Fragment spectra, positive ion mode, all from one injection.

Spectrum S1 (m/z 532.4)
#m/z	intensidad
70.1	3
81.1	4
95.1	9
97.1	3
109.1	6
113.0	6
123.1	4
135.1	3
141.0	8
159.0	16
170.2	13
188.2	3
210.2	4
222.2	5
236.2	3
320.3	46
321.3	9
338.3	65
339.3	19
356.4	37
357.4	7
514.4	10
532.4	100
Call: Tentative composition C28H54NO8+. Confidence 0.59. RT = 3.2 min.
Possible structures for C28H53NO8 [M+H]+ (probability): CCCCCC(C)C(OC(=O)CC(CC(=O)O)C(=O)O)C(O)CC(C)CCCCCCCCC(O)CN (0.30); CCCCC(C)C(OC(=O)CC(CC(=O)O)C(=O)O)C(O)CC(C)CCCCCCCCC(O)C(C)N (0.15); something else (0.55)

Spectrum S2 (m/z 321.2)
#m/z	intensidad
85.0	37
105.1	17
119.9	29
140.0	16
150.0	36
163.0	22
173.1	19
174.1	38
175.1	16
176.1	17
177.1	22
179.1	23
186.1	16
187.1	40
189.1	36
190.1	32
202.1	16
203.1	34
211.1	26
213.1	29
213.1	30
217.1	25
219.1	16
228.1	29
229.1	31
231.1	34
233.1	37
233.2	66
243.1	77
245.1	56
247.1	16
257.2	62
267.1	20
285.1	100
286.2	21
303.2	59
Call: Tentative composition C18H25O5+. RT = 3.6 min

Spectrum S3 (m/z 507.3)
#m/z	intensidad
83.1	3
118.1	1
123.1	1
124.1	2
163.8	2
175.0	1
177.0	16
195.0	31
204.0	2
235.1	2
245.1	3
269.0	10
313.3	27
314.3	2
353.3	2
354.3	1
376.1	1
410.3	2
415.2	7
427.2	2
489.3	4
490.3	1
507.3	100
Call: Likely the lipid LPG 16:0 (C22H45O9P, [M+Na]+). Confidence 0.88. RT = 4.0 min

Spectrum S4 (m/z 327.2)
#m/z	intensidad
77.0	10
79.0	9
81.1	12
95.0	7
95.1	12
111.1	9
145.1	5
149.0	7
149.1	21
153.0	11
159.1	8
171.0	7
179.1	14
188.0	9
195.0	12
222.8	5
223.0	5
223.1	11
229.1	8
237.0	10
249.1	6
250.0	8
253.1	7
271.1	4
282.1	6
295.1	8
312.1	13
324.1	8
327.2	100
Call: Tentative composition C20H23O4+. RT = 4.1 min

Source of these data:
Mass spectrometer: Maxis II HD Bruker q-TOF
Sample metadata: run type: standard
Title: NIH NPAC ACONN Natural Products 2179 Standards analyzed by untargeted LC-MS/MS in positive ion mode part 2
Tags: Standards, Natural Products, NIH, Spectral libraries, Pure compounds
